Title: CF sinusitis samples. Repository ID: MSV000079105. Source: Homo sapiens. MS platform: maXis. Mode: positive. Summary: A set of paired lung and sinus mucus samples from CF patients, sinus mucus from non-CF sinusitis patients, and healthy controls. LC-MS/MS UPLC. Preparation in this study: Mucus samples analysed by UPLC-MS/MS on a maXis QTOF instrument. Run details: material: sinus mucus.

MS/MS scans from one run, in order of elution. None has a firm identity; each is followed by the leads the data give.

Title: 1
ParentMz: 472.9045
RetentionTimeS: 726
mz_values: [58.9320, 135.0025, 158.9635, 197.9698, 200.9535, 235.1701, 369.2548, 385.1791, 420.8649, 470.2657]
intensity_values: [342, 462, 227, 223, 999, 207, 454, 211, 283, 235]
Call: Likely inorganic or metal-containing ion. Estimated probability 0.65.

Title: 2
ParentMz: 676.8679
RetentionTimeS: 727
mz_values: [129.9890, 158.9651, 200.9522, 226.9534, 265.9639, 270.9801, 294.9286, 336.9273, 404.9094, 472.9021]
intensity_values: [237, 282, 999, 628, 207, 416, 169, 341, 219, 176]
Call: Likely inorganic or metal-containing ion. Estimated probability 0.65.

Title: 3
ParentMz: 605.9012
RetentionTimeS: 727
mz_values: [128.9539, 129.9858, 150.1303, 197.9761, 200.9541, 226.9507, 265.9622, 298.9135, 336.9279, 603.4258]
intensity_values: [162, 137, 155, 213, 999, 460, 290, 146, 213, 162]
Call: Likely inorganic or metal-containing ion. Estimated probability 0.65.

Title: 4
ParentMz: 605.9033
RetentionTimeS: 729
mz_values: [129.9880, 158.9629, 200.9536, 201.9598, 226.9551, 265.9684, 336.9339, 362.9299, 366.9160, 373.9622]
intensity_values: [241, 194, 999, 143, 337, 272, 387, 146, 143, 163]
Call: Likely inorganic or metal-containing ion. Estimated probability 0.65.

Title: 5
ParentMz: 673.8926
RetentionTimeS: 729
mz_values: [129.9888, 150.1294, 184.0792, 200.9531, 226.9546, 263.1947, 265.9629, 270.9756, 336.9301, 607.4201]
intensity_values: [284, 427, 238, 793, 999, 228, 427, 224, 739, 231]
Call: Likely inorganic or metal-containing ion. Estimated probability 0.65.

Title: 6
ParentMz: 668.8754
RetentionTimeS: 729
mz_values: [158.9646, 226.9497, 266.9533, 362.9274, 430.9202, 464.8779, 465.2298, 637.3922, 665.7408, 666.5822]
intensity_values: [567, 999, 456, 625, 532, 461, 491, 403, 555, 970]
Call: Likely inorganic or metal-containing ion. Estimated probability 0.65.

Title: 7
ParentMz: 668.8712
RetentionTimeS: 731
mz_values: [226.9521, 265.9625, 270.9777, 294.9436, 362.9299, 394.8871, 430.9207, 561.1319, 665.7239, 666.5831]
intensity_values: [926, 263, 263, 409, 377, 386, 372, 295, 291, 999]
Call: Likely inorganic or metal-containing ion. Estimated probability 0.65.

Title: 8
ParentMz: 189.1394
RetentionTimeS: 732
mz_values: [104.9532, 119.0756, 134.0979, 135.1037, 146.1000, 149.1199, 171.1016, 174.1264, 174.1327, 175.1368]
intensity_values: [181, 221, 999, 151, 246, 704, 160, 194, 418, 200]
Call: Ion formula C12H17N2+; adduct and structure open. A better scan would help confirm this.

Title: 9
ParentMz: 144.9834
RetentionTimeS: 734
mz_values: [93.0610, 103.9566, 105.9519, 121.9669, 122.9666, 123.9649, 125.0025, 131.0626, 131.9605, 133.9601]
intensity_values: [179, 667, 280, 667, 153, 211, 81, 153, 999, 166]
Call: Likely inorganic or metal-containing ion. Estimated probability 0.80.

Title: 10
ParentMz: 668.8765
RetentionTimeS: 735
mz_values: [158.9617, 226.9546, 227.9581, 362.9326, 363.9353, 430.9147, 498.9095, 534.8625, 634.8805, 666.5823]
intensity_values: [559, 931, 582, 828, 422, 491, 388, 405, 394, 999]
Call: Likely inorganic or metal-containing ion. Estimated probability 0.65.

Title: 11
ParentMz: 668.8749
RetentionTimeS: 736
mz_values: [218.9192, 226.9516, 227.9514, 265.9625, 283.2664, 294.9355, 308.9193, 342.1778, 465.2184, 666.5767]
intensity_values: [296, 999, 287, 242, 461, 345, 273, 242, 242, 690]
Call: Likely inorganic or metal-containing ion. Estimated probability 0.65.

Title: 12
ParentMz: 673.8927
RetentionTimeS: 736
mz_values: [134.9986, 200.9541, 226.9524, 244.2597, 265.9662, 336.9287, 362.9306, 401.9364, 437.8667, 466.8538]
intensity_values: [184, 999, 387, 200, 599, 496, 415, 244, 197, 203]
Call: Likely inorganic or metal-containing ion. Estimated probability 0.65.

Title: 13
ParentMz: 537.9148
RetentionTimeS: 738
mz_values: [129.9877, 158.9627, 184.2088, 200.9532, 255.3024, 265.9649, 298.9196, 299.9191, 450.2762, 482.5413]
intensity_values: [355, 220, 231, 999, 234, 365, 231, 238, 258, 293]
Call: Likely inorganic or metal-containing ion. Estimated probability 0.65.

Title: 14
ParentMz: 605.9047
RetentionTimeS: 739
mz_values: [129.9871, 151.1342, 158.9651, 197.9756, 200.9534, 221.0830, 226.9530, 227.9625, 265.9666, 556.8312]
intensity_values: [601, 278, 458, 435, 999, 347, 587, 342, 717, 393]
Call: Likely inorganic or metal-containing ion. Estimated probability 0.65.

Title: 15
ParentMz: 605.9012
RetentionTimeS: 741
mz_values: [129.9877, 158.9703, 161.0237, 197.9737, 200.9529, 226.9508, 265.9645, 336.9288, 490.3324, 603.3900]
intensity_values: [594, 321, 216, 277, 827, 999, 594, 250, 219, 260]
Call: Likely inorganic or metal-containing ion. Estimated probability 0.65.

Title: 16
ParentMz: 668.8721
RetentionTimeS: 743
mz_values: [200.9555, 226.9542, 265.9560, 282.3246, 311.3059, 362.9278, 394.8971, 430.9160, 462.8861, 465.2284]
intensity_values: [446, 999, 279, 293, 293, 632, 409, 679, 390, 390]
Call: Likely inorganic or metal-containing ion. Estimated probability 0.65.

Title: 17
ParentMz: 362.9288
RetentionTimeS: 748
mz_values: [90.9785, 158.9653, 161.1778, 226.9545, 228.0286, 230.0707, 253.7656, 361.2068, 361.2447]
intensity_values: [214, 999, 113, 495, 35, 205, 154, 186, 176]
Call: Likely inorganic or metal-containing ion. Estimated probability 0.80.

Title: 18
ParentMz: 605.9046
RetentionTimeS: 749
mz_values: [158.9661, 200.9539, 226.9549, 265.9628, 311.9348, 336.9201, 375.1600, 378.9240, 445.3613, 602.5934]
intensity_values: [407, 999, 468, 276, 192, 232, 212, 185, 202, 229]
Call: Likely inorganic or metal-containing ion. Estimated probability 0.65.

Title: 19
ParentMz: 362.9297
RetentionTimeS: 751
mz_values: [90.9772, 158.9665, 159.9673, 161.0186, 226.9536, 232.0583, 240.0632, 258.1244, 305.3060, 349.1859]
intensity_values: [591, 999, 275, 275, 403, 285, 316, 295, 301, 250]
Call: Likely inorganic or metal-containing ion. A better scan would help confirm this. Estimated probability 0.78.

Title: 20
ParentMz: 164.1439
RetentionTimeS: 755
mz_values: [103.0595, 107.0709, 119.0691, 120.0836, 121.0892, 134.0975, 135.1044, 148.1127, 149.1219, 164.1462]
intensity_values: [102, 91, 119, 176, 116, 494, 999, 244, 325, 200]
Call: Likely formula C11H17N ([M+H]+, ion C11H18N+). A better scan would help confirm this. Estimated probability 0.78.
Annotated peaks: m/z 121.0892 C8H11N+• | m/z 134.0975 C9H12N+ loss of C2H6 | m/z 135.1044 C9H13N+• | m/z 148.1127 C10H14N+ loss of CH4 | m/z 164.1462 C11H18N+ precursor

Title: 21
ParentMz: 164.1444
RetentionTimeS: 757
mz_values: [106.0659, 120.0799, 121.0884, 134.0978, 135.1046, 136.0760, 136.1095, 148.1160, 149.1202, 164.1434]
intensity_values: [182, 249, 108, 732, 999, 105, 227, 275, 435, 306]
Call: Likely formula C11H17N ([M+H]+, ion C11H18N+). A better scan would help confirm this. Estimated probability 0.91.
Annotated peaks: m/z 106.0659 C7H8N+ loss of C4H10 | m/z 121.0884 C8H11N+• | m/z 134.0978 C9H12N+ loss of C2H6 | m/z 135.1046 C9H13N+• | m/z 149.1202 C10H15N+• | m/z 164.1434 C11H18N+ precursor

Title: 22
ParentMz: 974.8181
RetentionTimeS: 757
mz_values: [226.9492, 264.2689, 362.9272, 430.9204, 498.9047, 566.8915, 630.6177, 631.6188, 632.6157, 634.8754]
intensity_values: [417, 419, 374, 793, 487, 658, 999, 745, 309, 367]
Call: Ion formula probably C63H108NO6+. A better scan would help confirm this. Much of the strong signal is not assigned to this ion.

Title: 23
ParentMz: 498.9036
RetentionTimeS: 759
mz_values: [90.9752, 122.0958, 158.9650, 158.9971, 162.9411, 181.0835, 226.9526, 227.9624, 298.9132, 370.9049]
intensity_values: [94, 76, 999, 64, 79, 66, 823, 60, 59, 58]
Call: Likely inorganic or metal-containing ion. Estimated probability 0.80.

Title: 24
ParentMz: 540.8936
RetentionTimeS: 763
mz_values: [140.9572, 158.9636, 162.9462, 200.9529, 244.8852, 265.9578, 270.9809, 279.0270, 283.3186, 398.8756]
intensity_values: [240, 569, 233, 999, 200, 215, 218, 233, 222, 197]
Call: Likely inorganic or metal-containing ion. Estimated probability 0.65.

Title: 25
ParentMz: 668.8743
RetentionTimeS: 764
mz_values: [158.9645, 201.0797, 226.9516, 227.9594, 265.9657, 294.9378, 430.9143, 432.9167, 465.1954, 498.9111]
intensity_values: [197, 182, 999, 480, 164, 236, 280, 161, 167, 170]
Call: Likely inorganic or metal-containing ion. Estimated probability 0.65.

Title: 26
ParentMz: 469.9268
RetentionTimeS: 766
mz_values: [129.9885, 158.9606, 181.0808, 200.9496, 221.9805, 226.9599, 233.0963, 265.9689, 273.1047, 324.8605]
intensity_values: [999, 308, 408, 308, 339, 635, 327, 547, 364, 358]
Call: Likely inorganic or metal-containing ion. Estimated probability 0.65.

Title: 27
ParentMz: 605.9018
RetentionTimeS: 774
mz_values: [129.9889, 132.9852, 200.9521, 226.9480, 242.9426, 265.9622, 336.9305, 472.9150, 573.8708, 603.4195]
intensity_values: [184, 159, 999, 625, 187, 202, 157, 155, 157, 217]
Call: Likely inorganic or metal-containing ion. Estimated probability 0.65.

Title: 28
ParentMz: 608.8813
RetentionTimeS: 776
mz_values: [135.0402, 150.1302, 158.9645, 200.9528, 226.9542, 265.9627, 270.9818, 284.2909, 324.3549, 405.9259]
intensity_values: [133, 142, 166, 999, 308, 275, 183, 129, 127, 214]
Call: Likely inorganic or metal-containing ion. Estimated probability 0.65.

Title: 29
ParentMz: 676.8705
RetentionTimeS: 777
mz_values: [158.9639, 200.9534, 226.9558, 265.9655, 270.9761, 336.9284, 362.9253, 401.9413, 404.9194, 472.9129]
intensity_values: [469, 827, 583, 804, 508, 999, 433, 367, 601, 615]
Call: Likely inorganic or metal-containing ion. Estimated probability 0.65.

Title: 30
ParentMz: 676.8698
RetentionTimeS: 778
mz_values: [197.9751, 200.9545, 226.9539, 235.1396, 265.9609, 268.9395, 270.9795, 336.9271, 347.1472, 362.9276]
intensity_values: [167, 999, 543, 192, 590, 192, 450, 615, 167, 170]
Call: Likely inorganic or metal-containing ion. Estimated probability 0.65.
